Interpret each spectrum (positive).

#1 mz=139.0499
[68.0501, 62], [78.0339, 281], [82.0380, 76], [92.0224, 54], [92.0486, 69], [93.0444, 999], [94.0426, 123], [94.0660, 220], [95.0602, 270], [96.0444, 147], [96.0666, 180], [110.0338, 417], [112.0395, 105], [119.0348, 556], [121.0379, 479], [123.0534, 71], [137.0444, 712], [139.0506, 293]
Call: Likely Urocanic acid, O=C(O)C=Cc1cnc[nH]1 (C6H6N2O2, [M+H]+). Eluted at 25 s.

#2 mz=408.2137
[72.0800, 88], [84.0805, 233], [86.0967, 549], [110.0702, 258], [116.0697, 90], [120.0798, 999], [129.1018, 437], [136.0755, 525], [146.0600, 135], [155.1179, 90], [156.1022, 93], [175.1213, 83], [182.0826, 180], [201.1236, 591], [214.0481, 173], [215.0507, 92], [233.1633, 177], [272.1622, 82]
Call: Ion C20H30N3O6+, likely [M+H]+ of C20H29N3O6; structure open. (p = 0.83). Eluted at 147 s.
Possible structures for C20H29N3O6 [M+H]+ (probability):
  Leu-Phe-Glu, CC(C)CC(N)C(=O)NC(Cc1ccccc1)C(=O)NC(CCC(=O)O)C(=O)O, p=0.32
  Phe-Leu-Glu, CC(C)CC(NC(=O)C(N)Cc1ccccc1)C(=O)NC(CCC(=O)O)C(=O)O, p=0.15
  Phe-Ile-Glu, CCC(C)C(NC(=O)C(N)Cc1ccccc1)C(=O)NC(CCC(=O)O)C(=O)O, p=0.07
  Ile-Phe-Glu, CCC(C)C(N)C(=O)NC(Cc1ccccc1)C(=O)NC(CCC(=O)O)C(=O)O, p=0.04
  other, p=0.42
Annotated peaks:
  72.0800 C4H10N+
  84.0805 C5H10N+
  86.0967 C5H12N+
  110.0702 C5H8N3+
  116.0697 C5H10NO2+
  129.1018 C6H13N2O+
  136.0755 C8H10NO+
  146.0600 C9H8NO+
  155.1179 C8H15N2O+
  156.1022 C8H14NO2+
  175.1213 C11H15N2+
  182.0826 C12H10N2+•
  201.1236 C9H17N2O3+
  214.0481 C12H8NO3+
  233.1633 C14H21N2O+
  272.1622 C17H22NO2+

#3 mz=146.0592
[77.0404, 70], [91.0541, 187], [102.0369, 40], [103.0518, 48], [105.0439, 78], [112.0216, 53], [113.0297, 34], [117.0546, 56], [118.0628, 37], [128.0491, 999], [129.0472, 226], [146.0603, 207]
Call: Tentative composition C9H8NO+. A better scan would help confirm this. (p = 0.83). Eluted at 149 s.
Annotated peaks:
  91.0541 C7H7+ (C2HNO lost)
  128.0491 C9H6N+ (H2O lost)
  146.0603 C9H8NO+ (precursor)

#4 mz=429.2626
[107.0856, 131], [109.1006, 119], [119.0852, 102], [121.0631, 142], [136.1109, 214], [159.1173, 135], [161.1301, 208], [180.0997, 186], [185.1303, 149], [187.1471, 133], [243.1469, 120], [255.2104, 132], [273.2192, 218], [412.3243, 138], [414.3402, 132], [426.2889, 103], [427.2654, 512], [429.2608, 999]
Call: Tentative composition C24H38NaO5+. This ion alone may not settle the call. Eluted at 255 s.

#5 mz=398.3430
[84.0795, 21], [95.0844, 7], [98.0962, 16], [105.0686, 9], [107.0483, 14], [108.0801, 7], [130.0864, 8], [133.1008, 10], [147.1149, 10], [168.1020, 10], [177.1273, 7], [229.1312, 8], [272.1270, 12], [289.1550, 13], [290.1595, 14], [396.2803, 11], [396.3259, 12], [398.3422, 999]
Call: Tentative composition C27H44NO+. A better scan would help confirm this. Eluted at 261 s.

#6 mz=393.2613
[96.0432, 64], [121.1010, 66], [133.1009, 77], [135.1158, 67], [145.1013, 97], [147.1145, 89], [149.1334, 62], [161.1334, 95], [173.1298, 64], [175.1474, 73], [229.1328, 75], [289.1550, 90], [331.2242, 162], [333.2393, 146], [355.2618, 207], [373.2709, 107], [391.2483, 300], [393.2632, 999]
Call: Tentative composition C23H37O5+. Eluted at 269 s.

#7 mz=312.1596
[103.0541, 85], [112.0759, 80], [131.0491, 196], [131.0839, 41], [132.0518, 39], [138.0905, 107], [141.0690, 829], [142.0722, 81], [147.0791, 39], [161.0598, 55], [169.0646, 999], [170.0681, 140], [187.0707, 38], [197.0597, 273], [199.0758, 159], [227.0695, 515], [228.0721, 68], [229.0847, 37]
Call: Likely Piperettine, O=C(C=CC=CC=Cc1ccc2c(c1)OCO2)N1CCCCC1 (C19H21NO3, [M+H]+). Class: Benzodioxoles. (p = 0.71). Eluted at 309 s.
Possible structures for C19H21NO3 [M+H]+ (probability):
  Piperettine, O=C(C=CC=CC=Cc1ccc2c(c1)OCO2)N1CCCCC1, p=0.71
  other, p=0.29
Annotated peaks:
  103.0541 C8H7+
  112.0759 C6H10NO+ (piece *C(=O)N1CCCCC1)
  131.0491 C9H7O+
  131.0839 C10H11+
  138.0905 C8H12NO+ (piece *C=CC(=O)N1CCCCC1)
  141.0690 C11H9+
  161.0598 C10H9O2+
  169.0646 C12H9O+
  197.0597 C13H9O2+
  199.0758 C13H11O2+ (piece *C=CC=CC=Cc1ccc2c(c1)OCO2)
  227.0695 C14H11O3+ (piece *C(=O)C=CC=CC=Cc1ccc2c(c1)OCO2)

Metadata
Organism or sample type: Homo sapiens
Instrument: maXis
Study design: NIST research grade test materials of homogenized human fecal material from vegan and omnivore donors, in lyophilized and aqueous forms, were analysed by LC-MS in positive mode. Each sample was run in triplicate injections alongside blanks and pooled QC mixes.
Material: homogenized human fecal material
Method: positive polarity, maXis Q-TOF
Data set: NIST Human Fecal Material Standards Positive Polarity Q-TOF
